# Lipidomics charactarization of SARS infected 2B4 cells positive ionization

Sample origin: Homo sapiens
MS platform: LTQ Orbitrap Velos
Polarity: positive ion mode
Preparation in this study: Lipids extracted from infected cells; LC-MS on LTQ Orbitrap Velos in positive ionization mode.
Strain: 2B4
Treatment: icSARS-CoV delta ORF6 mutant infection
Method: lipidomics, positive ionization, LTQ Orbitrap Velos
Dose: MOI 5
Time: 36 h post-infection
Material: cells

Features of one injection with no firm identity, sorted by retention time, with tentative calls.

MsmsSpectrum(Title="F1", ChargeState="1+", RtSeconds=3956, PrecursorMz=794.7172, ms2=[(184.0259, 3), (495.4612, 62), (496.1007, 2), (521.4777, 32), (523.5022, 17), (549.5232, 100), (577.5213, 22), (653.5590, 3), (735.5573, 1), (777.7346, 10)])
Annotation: Ion formula probably C49H96NO6+.
Annotated peaks: 523.5022 = C34H67O3+ | 549.5232 = C36H69O3+ | 577.5213 = C37H69O4+

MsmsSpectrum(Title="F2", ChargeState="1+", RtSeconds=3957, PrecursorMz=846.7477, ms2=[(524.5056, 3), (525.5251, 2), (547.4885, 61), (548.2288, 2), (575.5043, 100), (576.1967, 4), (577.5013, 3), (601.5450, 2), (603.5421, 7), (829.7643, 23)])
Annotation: Ion formula probably C53H100NO6+.
Annotated peaks: 547.4885 = C32H67O6+ | 575.5043 = C37H67O4+

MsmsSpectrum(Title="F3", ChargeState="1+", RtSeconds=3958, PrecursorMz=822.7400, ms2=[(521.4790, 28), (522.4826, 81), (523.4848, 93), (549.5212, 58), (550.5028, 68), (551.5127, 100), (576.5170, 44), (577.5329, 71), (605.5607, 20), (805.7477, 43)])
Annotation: Ion formula probably C51H100NO6+. This scan alone may not settle the call.
Annotated peaks: 522.4826 = C33H64NO3+ | 549.5212 = C36H69O3+ | 576.5170 = C33H70NO6+

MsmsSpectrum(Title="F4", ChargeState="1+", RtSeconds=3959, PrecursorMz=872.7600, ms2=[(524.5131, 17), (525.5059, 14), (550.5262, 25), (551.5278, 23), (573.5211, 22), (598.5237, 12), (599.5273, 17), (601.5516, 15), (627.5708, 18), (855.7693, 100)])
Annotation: Ion formula probably C55H102NO6+. This scan alone may not settle the call.
Annotated peaks: 524.5131 = C37H66N+ | 550.5262 = C39H68N+ | 573.5211 = C38H69O3+ | 599.5273 = C36H71O6+ | 601.5516 = C40H73O3+ | 627.5708 = C42H75O3+

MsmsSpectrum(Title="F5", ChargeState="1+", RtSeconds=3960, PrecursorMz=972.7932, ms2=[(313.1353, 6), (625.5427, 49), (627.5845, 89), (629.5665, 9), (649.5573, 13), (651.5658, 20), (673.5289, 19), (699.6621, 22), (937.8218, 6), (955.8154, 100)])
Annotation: Ion formula probably C63H106NO6+. Class: Glycerolipids.
Annotated peaks: 625.5427 = C38H73O6+ | 649.5573 = C44H73O3+ | 651.5658 = C44H75O3+ | 673.5289 = C42H73O6+ | 699.6621 = C47H87O3+

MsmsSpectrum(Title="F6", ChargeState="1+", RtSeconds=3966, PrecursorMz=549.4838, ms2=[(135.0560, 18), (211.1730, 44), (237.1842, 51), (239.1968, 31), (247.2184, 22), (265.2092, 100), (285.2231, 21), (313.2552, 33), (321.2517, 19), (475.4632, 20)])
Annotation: Ion formula C35H65O4+; adduct and structure open. This scan alone may not settle the call.

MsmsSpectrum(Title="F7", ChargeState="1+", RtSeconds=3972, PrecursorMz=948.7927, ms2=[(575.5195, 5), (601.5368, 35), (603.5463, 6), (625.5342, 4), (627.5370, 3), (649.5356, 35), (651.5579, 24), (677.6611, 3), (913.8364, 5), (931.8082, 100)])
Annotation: Ion formula probably C61H106NO6+. This scan alone may not settle the call. Much of the strong signal is not assigned to this ion.

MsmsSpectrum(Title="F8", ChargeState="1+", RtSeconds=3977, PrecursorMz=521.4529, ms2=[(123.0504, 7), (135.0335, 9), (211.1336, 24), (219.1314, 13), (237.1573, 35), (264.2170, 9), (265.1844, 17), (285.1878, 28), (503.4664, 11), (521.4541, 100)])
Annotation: Ion formula C33H61O4+; adduct and structure open. This scan alone may not settle the call.

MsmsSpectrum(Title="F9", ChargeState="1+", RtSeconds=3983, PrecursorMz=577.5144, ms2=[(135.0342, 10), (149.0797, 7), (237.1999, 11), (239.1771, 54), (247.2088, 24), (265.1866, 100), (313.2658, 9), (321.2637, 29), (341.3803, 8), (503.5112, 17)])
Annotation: Ion formula probably C37H69O4+. This scan alone may not settle the call.

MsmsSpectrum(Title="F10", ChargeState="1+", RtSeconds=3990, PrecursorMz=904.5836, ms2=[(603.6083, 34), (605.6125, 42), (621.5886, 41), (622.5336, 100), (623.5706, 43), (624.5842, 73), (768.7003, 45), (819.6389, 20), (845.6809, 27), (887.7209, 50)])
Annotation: Ion formula probably C47H87NO13P+. This scan alone may not settle the call.
Annotated peaks: 603.6083 = C41H79O2+ | 621.5886 = C44H77O+

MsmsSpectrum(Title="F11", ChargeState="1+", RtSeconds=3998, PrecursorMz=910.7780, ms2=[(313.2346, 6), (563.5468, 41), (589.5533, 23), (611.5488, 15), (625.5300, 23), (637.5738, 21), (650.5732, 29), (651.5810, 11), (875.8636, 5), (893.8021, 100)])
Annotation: Ion formula probably C58H104NO6+. This scan alone may not settle the call.
Annotated peaks: 313.2346 = C18H33O4+ | 563.5468 = C41H71+ | 589.5533 = C39H73O3+ | 625.5300 = C38H73O6+ | 637.5738 = C40H77O5+ | 650.5732 = C40H76NO5+ | 651.5810 = C41H79O5+

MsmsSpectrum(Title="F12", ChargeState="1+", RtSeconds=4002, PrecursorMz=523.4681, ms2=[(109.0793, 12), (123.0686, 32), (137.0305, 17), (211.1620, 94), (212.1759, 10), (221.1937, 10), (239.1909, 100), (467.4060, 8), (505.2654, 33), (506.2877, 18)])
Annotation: Ion formula probably C33H63O4+. This scan alone may not settle the call.

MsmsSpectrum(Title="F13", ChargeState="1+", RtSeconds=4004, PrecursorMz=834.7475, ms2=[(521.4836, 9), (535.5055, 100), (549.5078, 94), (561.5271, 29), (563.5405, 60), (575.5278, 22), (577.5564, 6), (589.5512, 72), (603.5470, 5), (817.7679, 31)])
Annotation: Ion formula probably C52H100NO6+. This scan alone may not settle the call.
Annotated peaks: 521.4836 = C34H65O3+ | 535.5055 = C35H67O3+ | 561.5271 = C37H69O3+ | 563.5405 = C37H71O3+ | 575.5278 = C34H71O6+ | 577.5564 = C38H73O3+ | 589.5512 = C39H73O3+ | 603.5470 = C36H75O6+

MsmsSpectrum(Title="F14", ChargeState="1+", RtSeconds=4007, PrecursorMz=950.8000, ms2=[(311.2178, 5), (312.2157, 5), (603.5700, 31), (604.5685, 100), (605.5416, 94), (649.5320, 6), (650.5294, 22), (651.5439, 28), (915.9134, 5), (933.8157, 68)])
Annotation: Ion formula probably C61H108NO6+. This scan alone may not settle the call.
Annotated peaks: 311.2178 = C18H31O4+ | 312.2157 = C17H30NO4+ | 603.5700 = C40H75O3+ | 604.5685 = C39H74NO3+ | 605.5416 = C39H73O4+ | 649.5320 = C40H73O6+ | 650.5294 = C39H72NO6+

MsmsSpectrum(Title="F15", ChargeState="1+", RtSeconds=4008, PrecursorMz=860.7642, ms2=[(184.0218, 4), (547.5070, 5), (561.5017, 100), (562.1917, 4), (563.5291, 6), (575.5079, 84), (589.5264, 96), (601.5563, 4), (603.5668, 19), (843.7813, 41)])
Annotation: Ion formula probably C54H102NO6+. This scan alone may not settle the call.
Annotated peaks: 184.0218 = C7H6NO5+ | 547.5070 = C36H67O3+ | 561.5017 = C33H69O6+ | 601.5563 = C40H73O3+ | 603.5668 = C40H75O3+

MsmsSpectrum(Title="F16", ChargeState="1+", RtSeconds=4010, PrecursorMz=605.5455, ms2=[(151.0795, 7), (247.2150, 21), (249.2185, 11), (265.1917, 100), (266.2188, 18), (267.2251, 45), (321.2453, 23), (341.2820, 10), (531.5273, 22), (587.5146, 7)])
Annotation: Ion formula C39H73O4+; adduct and structure open. This scan alone may not settle the call.

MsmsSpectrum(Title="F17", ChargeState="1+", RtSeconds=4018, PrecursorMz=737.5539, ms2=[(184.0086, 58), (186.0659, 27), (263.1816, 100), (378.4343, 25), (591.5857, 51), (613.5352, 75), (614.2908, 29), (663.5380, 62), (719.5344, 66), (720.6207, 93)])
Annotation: Ion formula probably C42H78N2O6P+. This scan alone may not settle the call.

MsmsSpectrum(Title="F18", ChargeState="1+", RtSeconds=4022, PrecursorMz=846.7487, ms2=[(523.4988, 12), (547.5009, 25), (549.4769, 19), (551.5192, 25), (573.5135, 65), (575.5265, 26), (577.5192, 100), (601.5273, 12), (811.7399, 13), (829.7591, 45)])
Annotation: Ion formula probably C53H100NO6+.
Annotated peaks: 547.5009 = C36H67O3+ | 575.5265 = C34H71O6+ | 577.5192 = C37H69O4+

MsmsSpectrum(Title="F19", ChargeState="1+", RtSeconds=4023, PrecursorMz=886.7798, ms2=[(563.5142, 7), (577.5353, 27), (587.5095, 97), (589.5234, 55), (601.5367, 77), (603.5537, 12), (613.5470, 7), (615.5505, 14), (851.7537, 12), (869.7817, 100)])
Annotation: Ion formula probably C56H104NO6+. This scan alone may not settle the call.
Annotated peaks: 601.5367 = C36H73O6+ | 603.5537 = C36H75O6+ | 613.5470 = C41H73O3+ | 615.5505 = C37H75O6+

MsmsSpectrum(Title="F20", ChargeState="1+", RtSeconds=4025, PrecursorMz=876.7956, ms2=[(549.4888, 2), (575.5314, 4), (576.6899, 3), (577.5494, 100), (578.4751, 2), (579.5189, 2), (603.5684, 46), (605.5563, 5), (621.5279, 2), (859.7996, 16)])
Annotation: Ion formula probably C55H106NO6+.
Annotated peaks: 575.5314 = C38H71O3+ | 577.5494 = C38H73O3+ | 603.5684 = C40H75O3+

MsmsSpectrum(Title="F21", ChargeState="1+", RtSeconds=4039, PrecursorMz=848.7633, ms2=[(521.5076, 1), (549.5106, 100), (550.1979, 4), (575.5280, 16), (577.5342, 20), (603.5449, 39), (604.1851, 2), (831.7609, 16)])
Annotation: Ion formula probably C53H102NO6+.

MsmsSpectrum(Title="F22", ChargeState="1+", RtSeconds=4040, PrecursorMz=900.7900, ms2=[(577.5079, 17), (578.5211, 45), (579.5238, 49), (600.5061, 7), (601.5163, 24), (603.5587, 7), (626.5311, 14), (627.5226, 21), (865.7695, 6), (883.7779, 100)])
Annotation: Ion formula probably C57H106NO6+.
Annotated peaks: 601.5163 = C39H69O4+ | 603.5587 = C36H75O6+ | 626.5311 = C37H72NO6+ | 883.7779 = C57H103O6+

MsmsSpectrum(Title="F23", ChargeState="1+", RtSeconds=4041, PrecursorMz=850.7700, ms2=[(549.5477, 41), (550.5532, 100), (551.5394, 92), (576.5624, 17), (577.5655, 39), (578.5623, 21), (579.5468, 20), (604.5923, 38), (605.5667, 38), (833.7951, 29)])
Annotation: Ion formula probably C53H102NO6+. What was isolated is the M+2 isotope of that ion.

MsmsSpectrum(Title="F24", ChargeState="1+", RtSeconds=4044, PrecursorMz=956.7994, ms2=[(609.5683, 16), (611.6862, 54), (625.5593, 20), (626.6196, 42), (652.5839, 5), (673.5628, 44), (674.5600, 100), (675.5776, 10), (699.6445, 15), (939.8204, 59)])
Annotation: Ion formula probably C63H106NO5+. This scan alone may not settle the call.
Annotated peaks: 626.6196 = C43H80NO+ | 699.6445 = C50H83O+

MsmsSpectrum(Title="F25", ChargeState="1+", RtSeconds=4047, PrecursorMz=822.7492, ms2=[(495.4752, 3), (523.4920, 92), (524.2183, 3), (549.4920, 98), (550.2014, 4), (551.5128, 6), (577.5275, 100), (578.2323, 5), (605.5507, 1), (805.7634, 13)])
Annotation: Ion formula C51H100NO6+; adduct and structure open.

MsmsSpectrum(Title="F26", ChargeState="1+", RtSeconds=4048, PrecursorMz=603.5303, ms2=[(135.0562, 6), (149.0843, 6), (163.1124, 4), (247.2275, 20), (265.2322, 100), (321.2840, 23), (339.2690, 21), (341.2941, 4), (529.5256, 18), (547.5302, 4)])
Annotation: Ion formula probably C39H71O4+. This scan alone may not settle the call.

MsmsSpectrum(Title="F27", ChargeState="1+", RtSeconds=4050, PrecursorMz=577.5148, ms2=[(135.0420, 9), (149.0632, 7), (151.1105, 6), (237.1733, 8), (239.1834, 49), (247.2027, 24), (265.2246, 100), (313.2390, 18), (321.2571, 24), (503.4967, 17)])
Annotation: Ion formula C37H69O4+; adduct and structure open. This scan alone may not settle the call.

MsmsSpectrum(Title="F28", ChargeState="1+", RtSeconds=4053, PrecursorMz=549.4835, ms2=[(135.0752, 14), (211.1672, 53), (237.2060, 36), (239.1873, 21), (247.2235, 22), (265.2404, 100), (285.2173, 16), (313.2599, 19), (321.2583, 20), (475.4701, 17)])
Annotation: Ion formula C35H65O4+; adduct and structure open. This scan alone may not settle the call.

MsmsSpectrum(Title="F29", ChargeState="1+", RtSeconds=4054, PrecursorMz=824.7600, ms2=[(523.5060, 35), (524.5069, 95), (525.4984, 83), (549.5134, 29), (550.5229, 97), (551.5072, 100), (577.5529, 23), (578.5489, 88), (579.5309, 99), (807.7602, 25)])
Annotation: Ion formula probably C51H100NO6+. What was isolated is the M+2 isotope of that ion.

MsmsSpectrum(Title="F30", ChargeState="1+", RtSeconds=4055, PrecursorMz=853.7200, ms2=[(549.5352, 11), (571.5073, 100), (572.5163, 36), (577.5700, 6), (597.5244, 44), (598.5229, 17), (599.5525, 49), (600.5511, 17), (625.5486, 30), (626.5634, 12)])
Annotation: C53H98NaO6+; most likely C53H98O6 as [M+Na]+. No structure assigned. Class: Glycerolipids. This scan alone may not settle the call.
Annotated peaks: 599.5525 = C37H75O5+

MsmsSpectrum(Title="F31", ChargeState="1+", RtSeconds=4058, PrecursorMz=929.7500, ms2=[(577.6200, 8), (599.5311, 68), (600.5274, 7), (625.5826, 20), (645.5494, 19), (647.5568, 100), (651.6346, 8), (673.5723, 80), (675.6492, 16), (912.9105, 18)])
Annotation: Ion formula probably C59H102NaO6+.
Annotated peaks: 577.6200 = C40H81O+

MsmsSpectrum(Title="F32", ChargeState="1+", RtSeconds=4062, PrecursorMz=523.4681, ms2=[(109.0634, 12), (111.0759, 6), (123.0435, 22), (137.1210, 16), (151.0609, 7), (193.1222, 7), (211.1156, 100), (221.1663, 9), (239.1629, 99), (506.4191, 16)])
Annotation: Ion formula C33H63O4+; adduct and structure open. Class: Glycerolipids. This scan alone may not settle the call.
Annotated peaks: 109.0634 = C7H9O+ | 123.0435 = C7H7O2+ | 193.1222 = C12H17O2+ | 239.1629 = C14H23O3+

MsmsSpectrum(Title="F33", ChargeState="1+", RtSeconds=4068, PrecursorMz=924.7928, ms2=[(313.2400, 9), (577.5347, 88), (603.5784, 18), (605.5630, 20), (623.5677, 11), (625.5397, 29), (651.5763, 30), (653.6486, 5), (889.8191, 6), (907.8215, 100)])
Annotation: Ion formula probably C59H106NO6+.
Annotated peaks: 577.5347 = C41H69O+ | 603.5784 = C44H75+ | 605.5630 = C43H73O+ | 623.5677 = C43H75O2+ | 625.5397 = C38H73O6+ | 653.6486 = C46H85O+

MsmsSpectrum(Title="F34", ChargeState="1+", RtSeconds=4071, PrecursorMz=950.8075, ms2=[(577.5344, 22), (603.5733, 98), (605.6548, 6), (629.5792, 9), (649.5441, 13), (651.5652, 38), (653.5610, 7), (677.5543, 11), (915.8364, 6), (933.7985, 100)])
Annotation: Ion formula probably C61H108NO6+.
Annotated peaks: 577.5344 = C41H69O+ | 603.5733 = C40H75O3+ | 605.6548 = C42H85O+ | 629.5792 = C42H77O3+ | 649.5441 = C44H73O3+ | 651.5652 = C44H75O3+ | 653.5610 = C40H77O6+
